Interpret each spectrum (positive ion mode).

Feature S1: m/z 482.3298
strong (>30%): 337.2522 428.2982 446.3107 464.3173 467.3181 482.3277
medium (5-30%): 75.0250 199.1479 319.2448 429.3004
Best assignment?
[M+H]+ of C27H47NO4S; a weak lead is CSCCNC(=O)CCC(C)C1CCC2C3C(O)CC4CC(O)CCC4(C)C3CC(O)C12C or something close to it. Class: Steroids and steroid derivatives. This scan alone may not settle the call. (p = 0.52). Eluted at 5.8 min.
Ranked candidates for C27H47NO4S [M+H]+: CSCCNC(=O)CCC(C)C1CCC2C3C(O)CC4CC(O)CCC4(C)C3CC(O)C12C, p=37% | CSCCNC(=O)CCC(C)C1CCC2C3C(O)C(O)C4CC(O)CCC4(C)C3CCC12C, p=11% | something else, p=52%
Peaks: 199.1479 = C15H19+ | 319.2448 = C21H35S+ | 337.2522 = C24H33O+ | 428.2982 = C27H42NOS+ (loss of 3 H2O) | 464.3173 = C27H46NO3S+ (loss of H2O) | 482.3277 = C27H48NO4S+ (precursor)

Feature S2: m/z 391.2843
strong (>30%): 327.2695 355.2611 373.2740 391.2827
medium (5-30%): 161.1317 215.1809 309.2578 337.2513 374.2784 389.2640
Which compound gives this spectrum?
Ion formula C24H39O4+; adduct and structure open. May be an in-source fragment. Eluted at 5.9 min.

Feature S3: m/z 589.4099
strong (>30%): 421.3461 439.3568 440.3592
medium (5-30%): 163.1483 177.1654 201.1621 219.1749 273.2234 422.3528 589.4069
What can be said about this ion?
Likely formula C35H56O7 ([M+H]+, ion C35H57O7+). (p = 0.73). Eluted at 5.9 min.
Peaks: 163.1483 = C12H19+ | 219.1749 = C15H23O+ | 421.3461 = C30H45O+ | 422.3528 = C30H46O+• | 439.3568 = C30H47O2+ | 589.4069 = C35H57O7+ (precursor)

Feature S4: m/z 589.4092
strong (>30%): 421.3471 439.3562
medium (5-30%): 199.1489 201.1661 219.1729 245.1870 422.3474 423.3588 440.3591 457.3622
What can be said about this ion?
Ion formula C35H57O7+; adduct and structure open. This scan alone may not settle the call. (p = 0.93). Eluted at 5.9 min.
Peaks: 199.1489 = C15H19+ | 421.3471 = C30H45O+ | 439.3562 = C30H47O2+

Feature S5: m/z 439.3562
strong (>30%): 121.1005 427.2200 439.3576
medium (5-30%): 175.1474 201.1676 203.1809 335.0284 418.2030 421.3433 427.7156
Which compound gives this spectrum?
Ion formula C30H47O2+; adduct and structure open. Eluted at 5.9 min.

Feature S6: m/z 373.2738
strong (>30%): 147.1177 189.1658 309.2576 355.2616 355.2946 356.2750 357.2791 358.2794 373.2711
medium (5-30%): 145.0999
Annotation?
Losses from the precursor: CH2O2 + H2O to 309.2576. Eluted at 5.9 min.

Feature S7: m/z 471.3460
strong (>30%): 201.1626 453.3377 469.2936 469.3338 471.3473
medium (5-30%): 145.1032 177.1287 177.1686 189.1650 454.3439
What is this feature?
Ion formula C30H47O4+; adduct and structure open. Eluted at 5.9 min.

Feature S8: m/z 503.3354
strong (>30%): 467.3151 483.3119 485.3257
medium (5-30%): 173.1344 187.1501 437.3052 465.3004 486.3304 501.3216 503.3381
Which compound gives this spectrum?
Likely formula C30H46O6 ([M+H]+, ion C30H47O6+). Eluted at 5.9 min.

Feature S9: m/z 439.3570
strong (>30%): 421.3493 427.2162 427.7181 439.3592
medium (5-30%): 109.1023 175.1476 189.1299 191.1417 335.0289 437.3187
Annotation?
Tentative composition C30H47O2+. Eluted at 5.9 min.

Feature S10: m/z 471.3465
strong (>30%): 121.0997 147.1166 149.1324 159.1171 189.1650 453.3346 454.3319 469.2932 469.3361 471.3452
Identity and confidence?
Ion formula C30H47O4+; adduct and structure open. Eluted at 5.9 min.

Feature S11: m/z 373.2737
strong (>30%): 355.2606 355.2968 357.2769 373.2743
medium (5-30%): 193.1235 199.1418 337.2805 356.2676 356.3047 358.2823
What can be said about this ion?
Ion formula C24H37O3+; adduct and structure open. May be an in-source fragment. Eluted at 5.9 min.

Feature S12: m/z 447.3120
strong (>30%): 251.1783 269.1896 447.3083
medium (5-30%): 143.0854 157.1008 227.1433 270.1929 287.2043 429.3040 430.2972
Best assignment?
Ion formula C27H43O5+; adduct and structure open. This scan alone may not settle the call. Eluted at 5.9 min.

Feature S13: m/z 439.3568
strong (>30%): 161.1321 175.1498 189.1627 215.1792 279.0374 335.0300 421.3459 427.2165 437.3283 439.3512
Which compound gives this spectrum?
Losses from the precursor: H2O to 421.3459. Fragments with one fitting formula: 161.1321 C12H17+. Eluted at 5.9 min.

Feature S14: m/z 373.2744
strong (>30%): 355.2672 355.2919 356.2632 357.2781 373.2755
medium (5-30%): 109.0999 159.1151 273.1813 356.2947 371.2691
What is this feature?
Tentative composition C24H37O3+. May be an in-source fragment. Much of the strong signal is not assigned to this ion. Eluted at 5.9 min.

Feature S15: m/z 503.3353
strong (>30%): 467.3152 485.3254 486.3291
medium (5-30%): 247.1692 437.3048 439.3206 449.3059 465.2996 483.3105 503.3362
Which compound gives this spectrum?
Tentative composition C30H47O6+. (p = 0.86). Eluted at 6.0 min.
Peaks: 247.1692 = C16H23O2+ | 437.3048 = C29H41O3+ (loss of CH6O3) | 439.3206 = C29H43O3+ (loss of CH2O2 + H2O) | 449.3059 = C30H41O3+ (loss of 3 H2O) | 467.3152 = C30H43O4+ (loss of 2 H2O) | 485.3254 = C30H45O5+ (loss of H2O) | 503.3362 = C30H47O6+ (precursor)

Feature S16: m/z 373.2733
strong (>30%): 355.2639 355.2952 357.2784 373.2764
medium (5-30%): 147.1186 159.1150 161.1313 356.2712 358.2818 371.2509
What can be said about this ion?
Unassigned. Eluted at 6.0 min.

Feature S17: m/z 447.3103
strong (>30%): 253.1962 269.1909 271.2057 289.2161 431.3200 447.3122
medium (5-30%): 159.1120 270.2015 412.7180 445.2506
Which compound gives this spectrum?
Ion formula C27H43O5+; adduct and structure open. Eluted at 6.0 min.

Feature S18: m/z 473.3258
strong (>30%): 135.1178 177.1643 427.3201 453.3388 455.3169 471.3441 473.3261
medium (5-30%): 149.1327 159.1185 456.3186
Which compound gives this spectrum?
Likely formula C29H44O5 ([M+H]+, ion C29H45O5+). This scan alone may not settle the call. (p = 0.79). Eluted at 6.0 min.
Peaks: 149.1327 = C11H17+ | 177.1643 = C13H21+ | 427.3201 = C28H43O3+ (loss of CH2O2) | 455.3169 = C29H43O4+ (loss of H2O) | 473.3261 = C29H45O5+ (precursor)

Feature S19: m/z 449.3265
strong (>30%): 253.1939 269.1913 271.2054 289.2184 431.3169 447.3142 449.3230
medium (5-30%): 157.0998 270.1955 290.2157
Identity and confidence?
Losses from the precursor: H2O to 431.3169. Eluted at 6.0 min.

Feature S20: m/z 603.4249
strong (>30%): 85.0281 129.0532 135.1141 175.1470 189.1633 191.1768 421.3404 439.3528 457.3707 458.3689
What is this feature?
Tentative composition C36H59O7+. This scan alone may not settle the call. Much of the strong signal is not assigned to this ion. Eluted at 6.0 min.

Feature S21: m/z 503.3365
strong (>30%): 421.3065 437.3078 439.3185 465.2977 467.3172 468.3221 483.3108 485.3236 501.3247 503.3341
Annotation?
No annotation. Eluted at 6.0 min.

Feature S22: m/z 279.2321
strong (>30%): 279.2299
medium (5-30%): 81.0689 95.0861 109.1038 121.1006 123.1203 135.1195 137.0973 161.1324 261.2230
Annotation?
Fragments with one fitting formula: 161.1324 C12H17+, 121.1006 C9H13+, 95.0861 C7H11+. Eluted at 6.1 min.

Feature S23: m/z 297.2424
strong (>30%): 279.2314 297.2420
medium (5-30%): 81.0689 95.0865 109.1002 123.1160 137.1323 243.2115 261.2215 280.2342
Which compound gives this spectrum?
Ion formula C18H33O3+; adduct and structure open. This scan alone may not settle the call. (p = 0.98). Eluted at 6.1 min.
Peaks: 81.0689 = C6H9+ | 95.0865 = C7H11+ | 109.1002 = C8H13+ | 123.1160 = C9H15+ | 137.1323 = C10H17+ | 243.2115 = C18H27+ (loss of 3 H2O) | 261.2215 = C18H29O+ (loss of 2 H2O) | 279.2314 = C18H31O2+ (loss of H2O) | 297.2420 = C18H33O3+ (precursor)

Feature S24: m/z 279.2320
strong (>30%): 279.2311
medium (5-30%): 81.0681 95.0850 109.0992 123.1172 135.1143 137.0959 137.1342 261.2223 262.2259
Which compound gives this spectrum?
Ion formula C18H31O2+; adduct and structure open. Eluted at 6.1 min.

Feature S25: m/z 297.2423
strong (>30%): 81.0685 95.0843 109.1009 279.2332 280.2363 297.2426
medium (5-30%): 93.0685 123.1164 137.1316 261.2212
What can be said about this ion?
Ion formula C18H33O3+; adduct and structure open. This scan alone may not settle the call. Eluted at 6.1 min.

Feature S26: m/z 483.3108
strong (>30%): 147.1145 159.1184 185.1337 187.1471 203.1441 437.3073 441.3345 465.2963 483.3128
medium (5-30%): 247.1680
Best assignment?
Tentative composition C30H43O5+. This ion alone may not settle the call. Eluted at 6.1 min.

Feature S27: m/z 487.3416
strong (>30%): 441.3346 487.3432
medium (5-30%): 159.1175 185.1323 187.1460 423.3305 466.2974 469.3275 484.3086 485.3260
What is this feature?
Ion formula C30H47O5+; adduct and structure open. Eluted at 6.2 min.

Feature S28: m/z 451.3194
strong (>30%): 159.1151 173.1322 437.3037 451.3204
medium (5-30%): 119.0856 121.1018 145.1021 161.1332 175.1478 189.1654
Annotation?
Ion formula C30H43O3+; adduct and structure open. (p = 0.90). Eluted at 6.2 min.
Peaks: 119.0856 = C9H11+ | 121.1018 = C9H13+ | 161.1332 = C12H17+ | 173.1322 = C13H17+ | 175.1478 = C13H19+ | 437.3037 = C29H41O3+ (loss of CH2) | 451.3204 = C30H43O3+ (precursor)

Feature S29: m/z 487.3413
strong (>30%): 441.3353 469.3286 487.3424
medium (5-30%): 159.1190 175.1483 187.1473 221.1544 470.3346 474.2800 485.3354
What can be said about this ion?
Ion formula C30H47O5+; adduct and structure open. Eluted at 6.2 min.

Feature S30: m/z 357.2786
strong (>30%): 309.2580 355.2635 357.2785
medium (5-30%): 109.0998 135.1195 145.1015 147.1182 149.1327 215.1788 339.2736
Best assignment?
Ion formula C24H37O2+; adduct and structure open. Eluted at 6.2 min.

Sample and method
Species: Mus musculus
Instrument: maXis
Preparation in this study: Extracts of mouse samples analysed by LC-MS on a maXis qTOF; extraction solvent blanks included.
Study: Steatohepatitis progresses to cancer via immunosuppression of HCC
